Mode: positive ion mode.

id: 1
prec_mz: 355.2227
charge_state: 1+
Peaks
70.0660;6 C4H8N+
82.0659;90 C5H8N+
84.0815;100 C5H10N+
86.0972;7 C5H12N+
88.0764;6 C4H10NO+
98.0607;9 C5H8NO+
130.0867;33 C6H12NO2+
136.1124;7 C9H14N+
140.0345;13 C6H6NO3+
208.1339;11 C12H18NO2+
210.1495;7 C12H20NO2+
228.1599;6 C12H22NO3+
234.1494;12 C14H20NO2+
240.1599;5 C13H22NO3+
274.1805;5 C17H24NO2+ (loss of CH7NO3)
291.2074;36 C17H27N2O2+ (loss of CH2O2 + H2O)
309.2180;44 C17H29N2O3+ (loss of CH2O2)
355.2248;31 C18H31N2O5+ precursor
END
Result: Composition C18H31N2O5+; not identified further. This scan alone may not settle the call. Confidence 0.93. tR 573 s.

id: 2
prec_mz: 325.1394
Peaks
69.0344;6 C4H5O+
71.0500;4
81.0342;14 C5H5O+
99.0446;9 C5H7O2+
117.0550;3
175.0871;4 C10H11N2O+
191.0818;100 C10H11N2O2+
193.0499;3
289.1191;3
307.1296;41 C15H19N2O5+ (loss of H2O)
325.1411;14 C15H21N2O6+ precursor
END
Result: Likely Quinoxalinedione + 2Methyl +, Cc1cc2[nH]c(=O)c(=O)n(CC(O)C(O)C(O)CO)c2cc1C (C15H20N2O6, [M+H]+). Likely class: Diazanaphthalenes. Confidence 0.84. tR 573 s.
Structure candidates for C15H20N2O6 [M+H]+, most likely first: Quinoxalinedione + 2Methyl +, Cc1cc2[nH]c(=O)c(=O)n(CC(O)C(O)C(O)CO)c2cc1C 0.84; none of these 0.16

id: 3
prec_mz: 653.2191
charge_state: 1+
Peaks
86.0971;3
97.0290;10 C5H5O2+
164.0933;100
278.1253;12
296.1358;21
358.0916;13
376.1022;3
490.1347;3
END
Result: Tentatively CN(C)c1ncnc2c1ncn2C1OC(COP(=O)(O)OCC2OC(n3cnc4c(N(C)C)ncnc43)C(O)C2O)C(O)C1O or a related isomer (C24H33N10O10P, [M+H]+). Likely class: Purine nucleotides. Confidence 0.51. tR 573 s.
Structure candidates for C24H33N10O10P [M+H]+, most likely first: CN(C)c1ncnc2c1ncn2C1OC(COP(=O)(O)OCC2OC(n3cnc4c(N(C)C)ncnc43)C(O)C2O)C(O)C1O 0.35; CN(C)c1ncnc2c1ncn2C1OC(COP(=O)(O)OC2C(CO)OC(n3cnc4c(N(C)C)ncnc43)C2O)C(O)C1O (in silico) 0.05; CN(C)c1ncnc2c1ncn2C1OC(COP(=O)(O)OC2C(O)C(CO)OC2n2cnc3c(N(C)C)ncnc32)C(O)C1O (in silico) 0.05; none of these 0.55

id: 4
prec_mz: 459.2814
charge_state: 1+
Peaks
69.0707;3
70.0659;3
72.0816;5 C4H10N+
84.0815;2
86.0971;100 C5H12N+
150.0586;3
187.1080;41 C8H15N2O3+
201.1239;11 C9H17N2O3+
215.1030;22 C9H15N2O4+
229.1187;4
231.1710;2
245.1865;10 C12H25N2O3+
END
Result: Tentatively CCC(C)C(N)C(=O)NC(CC(C)C)C(=O)NC(CC(=O)O)C(=O)NC(C(=O)O)C(C)C or a related isomer (C21H38N4O7, [M+H]+). Likely class: Polypeptides. Confidence 0.52. tR 574 s.

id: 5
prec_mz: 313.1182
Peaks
120.0812;10 C8H10N+
126.0553;100 C6H8NO2+
130.0654;3
136.0395;3
138.0551;3
146.0603;10 C9H8NO+
170.0603;4
176.0570;2
182.0453;3
184.0608;32 C8H10NO4+
188.0709;43 C11H10NO2+
196.0607;3
267.1136;4
295.0930;3
296.0780;3
313.1188;88 C17H17N2O4+ precursor
END
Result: Tentatively Calipyridone C, Cc1cc(O)cc(=O)n1C(Cc1c[nH]c2ccccc12)C(=O)O or a related isomer (C17H16N2O4, [M+H]+). Confidence 0.52. tR 574 s.
Structure candidates for C17H16N2O4 [M+H]+, most likely first: Calipyridone C, Cc1cc(O)cc(=O)n1C(Cc1c[nH]c2ccccc12)C(=O)O 0.49; 2-(2,6-dihydroxyanilino)-3-(1H-indol-3-yl)propanoic acid, O=C(O)C(Cc1c[nH]c2ccccc12)Nc1c(O)cccc1O 0.03; none of these 0.48

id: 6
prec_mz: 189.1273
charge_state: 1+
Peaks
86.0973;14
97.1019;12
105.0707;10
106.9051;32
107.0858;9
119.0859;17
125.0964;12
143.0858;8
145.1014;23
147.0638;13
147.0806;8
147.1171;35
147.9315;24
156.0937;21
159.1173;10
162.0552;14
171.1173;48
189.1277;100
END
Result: Neutral losses: H2O to 171.1173, CH2O to 159.1173, C2H2O to 147.1171, C2H6O to 143.0858. By mass alone: 171.1173 C13H15+, 159.1173 C12H15+, 147.1171 C11H15+, 145.1014 C11H13+, 143.0858 C11H11+, 119.0859 C9H11+, 107.0858 C8H11+, 105.0707 C8H9+, 97.1019 C7H13+. tR 574 s.

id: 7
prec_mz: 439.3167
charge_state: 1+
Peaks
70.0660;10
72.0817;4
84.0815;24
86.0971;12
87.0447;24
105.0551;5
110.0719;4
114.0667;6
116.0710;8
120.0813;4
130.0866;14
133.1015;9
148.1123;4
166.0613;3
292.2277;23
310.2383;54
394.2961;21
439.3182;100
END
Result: Neutral losses: CH3NO to 394.2961. Tentative formulas, best first: C24H43N2O5+ (90% of fragment height). Under C24H43N2O5+: peaks explained: 394.2961 C23H40NO4+, 310.2383 C18H32NO3+, 292.2277 C18H30NO2+, 148.1123 C10H14N+, 133.1015 C10H13+, 130.0866 C6H12NO2+, 120.0813 C8H10N+, 116.0710 C5H10NO2+, 105.0551 C4H9O3+, 87.0447 C4H7O2+, 86.0971 C5H12N+, 84.0815 C5H10N+, 72.0817 C4H10N+, 70.0660 C4H8N+. tR 575 s.

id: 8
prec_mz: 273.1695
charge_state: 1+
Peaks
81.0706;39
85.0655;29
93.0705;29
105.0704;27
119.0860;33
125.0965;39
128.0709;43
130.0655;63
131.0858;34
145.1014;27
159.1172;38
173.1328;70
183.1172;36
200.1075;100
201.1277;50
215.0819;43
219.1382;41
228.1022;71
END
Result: Neutral losses: 3 H2O to 219.1382. By mass alone: 173.1328 C13H17+, 159.1172 C12H15+, 131.0858 C10H11+, 130.0655 C9H8N+, 119.0860 C9H11+, 105.0704 C8H9+, 93.0705 C7H9+, 85.0655 C5H9O+, 81.0706 C6H9+. tR 575 s.

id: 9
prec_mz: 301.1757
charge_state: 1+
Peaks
70.0659;90 C4H8N+
82.0658;3
84.0815;7 C5H10N+
86.0971;4 C5H12N+
89.0604;4 C4H9O2+
110.0719;3
116.0711;3
121.0289;3
128.0710;35 C6H10NO2+
142.1229;3
156.1022;100 C8H14NO2+
184.0974;29 C9H14NO3+
215.1395;4 C10H19N2O3+ (loss of C4H6O2)
255.1743;3
END
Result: Ion C14H25N2O5+, likely [M+H]+ of C14H24N2O5; structure open. Likely class: Carboxylic acids and derivatives. Confidence 0.78. tR 575 s.

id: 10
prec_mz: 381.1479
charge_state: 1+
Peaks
72.0816;24 C4H10N+
84.0815;16 C5H10N+
116.0169;38 C4H6NOS+
144.0117;32 C5H6NO2S+
162.0222;56 C5H8NO3S+
174.1281;16 C12H16N+
202.1232;26 C13H16NO+
203.0490;82 C7H11N2O3S+
235.0788;26 C13H15O2S+
260.1107;52 C15H18NOS+
278.1214;20 C15H20NO2S+
307.0755;73 C14H15N2O4S+ (loss of C4H10O)
317.1106;21 C17H19NO3S+•
325.0862;28 C14H17N2O5S+ (loss of C4H8)
335.1427;84 C17H23N2O3S+ (loss of CH2O2)
345.1271;24 C18H21N2O3S+ (loss of 2 H2O)
363.1381;94 C18H23N2O4S+ (loss of H2O)
381.1483;100 C18H25N2O5S+ precursor
END
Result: Ion C18H25N2O5S+, likely [M+H]+ of C18H24N2O5S; structure open. Confidence 0.77. tR 575 s.

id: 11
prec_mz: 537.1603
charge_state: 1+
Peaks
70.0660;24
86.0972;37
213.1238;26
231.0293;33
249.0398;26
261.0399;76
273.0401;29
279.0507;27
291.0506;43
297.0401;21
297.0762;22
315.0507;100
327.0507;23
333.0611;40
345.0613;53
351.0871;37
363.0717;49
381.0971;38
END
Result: By mass alone: 86.0972 C5H12N+, 70.0660 C4H8N+. tR 575 s.

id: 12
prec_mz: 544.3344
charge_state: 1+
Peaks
70.0660;12 C4H8N+
72.0816;17 C4H10N+
84.0816;5 C5H10N+
86.0971;100 C5H12N+
114.0666;4
116.0712;6 C5H10NO2+
143.1182;8 C7H15N2O+
171.1132;8 C8H15N2O2+
187.1083;5 C8H15N2O3+
199.1811;13 C11H23N2O+
201.1240;53 C9H17N2O3+
203.1399;5 C9H19N2O3+
215.1035;7 C9H15N2O4+
215.1392;5 C10H19N2O3+
227.1760;5 C12H23N2O2+
229.1188;56 C10H17N2O4+
300.1566;3
342.2036;6 C16H28N3O5+
END
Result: Tentative composition C25H46N5O8+. Confidence 0.69. tR 576 s.

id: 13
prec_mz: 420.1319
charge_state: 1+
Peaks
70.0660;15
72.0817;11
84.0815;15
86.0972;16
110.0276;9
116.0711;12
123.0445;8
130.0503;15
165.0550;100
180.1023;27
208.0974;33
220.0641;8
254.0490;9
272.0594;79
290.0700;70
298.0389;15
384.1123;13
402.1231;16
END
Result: Neutral losses: H2O to 402.1231, 2 H2O to 384.1123. By mass alone: 130.0503 C5H8NO3+, 116.0711 C5H10NO2+, 86.0972 C5H12N+, 84.0815 C5H10N+, 72.0817 C4H10N+, 70.0660 C4H8N+. Tentative formulas, best first: C20H23ClN3O5+ (97% of fragment height); C24H19N3NaO3+ (94% of fragment height). tR 577 s.

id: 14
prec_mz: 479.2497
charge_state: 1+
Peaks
55.0552;5 C4H7+
70.0660;10 C4H8N+
72.0816;100 C4H10N+
84.0815;14 C5H10N+
86.0972;41 C5H12N+
89.0605;3
110.0719;4 C5H8N3+
116.0711;10 C5H10NO2+
120.0813;15 C8H10N+
130.0866;5 C6H12NO2+
156.1388;12 C9H18NO+
166.0867;19 C9H12NO2+
187.1082;81 C8H15N2O3+
190.1230;4
215.1033;46 C9H15N2O4+
235.1082;12 C12H15N2O3+
263.1037;4
265.1555;9 C14H21N2O3+
END
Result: Tentative composition C21H36N4NaO7+. This ion alone may not settle the call. Confidence 0.60. tR 577 s.

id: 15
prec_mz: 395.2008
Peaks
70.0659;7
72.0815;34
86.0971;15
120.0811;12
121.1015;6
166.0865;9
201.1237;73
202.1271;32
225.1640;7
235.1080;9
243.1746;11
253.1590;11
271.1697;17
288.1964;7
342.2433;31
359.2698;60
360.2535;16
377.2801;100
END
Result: Composition C19H28N3O6+; not identified further. The selected precursor is its M+1 isotope peak. tR 577 s.

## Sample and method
Sample origin: Mus musculus
Instrument: Q-Exactive
Study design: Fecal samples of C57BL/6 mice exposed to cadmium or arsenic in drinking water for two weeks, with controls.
Method: nanoLC Q-Exactive positive DDA
Medium: drinking water
Material: feces
Time: 2 weeks exposure
Strain: C57BL/6
Project: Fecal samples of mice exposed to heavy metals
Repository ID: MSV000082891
